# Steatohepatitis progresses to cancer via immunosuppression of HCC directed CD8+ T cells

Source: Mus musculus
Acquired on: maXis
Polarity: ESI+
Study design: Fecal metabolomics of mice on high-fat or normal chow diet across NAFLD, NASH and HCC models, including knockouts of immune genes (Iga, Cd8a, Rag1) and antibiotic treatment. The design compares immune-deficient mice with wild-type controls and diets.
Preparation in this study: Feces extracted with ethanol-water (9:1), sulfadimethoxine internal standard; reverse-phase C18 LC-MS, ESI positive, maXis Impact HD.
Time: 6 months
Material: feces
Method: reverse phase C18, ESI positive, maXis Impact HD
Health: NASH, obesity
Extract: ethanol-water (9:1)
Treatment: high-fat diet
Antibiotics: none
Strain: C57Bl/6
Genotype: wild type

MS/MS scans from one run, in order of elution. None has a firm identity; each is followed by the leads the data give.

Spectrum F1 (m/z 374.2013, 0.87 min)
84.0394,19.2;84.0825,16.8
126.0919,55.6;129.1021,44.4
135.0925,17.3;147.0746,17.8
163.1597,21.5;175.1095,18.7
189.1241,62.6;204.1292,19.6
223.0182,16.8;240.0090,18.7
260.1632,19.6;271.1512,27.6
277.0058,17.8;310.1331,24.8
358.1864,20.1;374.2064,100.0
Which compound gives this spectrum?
Low-mass fragments fit 147.0746 C5H11N2O3+, 129.1021 C6H13N2O+, 126.0919 C7H12NO+. Formula: undetermined. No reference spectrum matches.

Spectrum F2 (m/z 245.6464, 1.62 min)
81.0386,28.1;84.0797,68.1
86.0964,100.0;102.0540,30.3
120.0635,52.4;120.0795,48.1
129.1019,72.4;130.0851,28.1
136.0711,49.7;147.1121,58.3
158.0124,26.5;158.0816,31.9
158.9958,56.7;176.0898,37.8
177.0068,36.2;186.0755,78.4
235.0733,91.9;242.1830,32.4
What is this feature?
Formula: undetermined. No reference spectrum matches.

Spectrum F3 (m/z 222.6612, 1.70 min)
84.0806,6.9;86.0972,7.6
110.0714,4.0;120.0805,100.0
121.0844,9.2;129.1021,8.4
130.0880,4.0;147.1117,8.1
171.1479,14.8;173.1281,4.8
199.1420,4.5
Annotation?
Formula: undetermined. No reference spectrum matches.
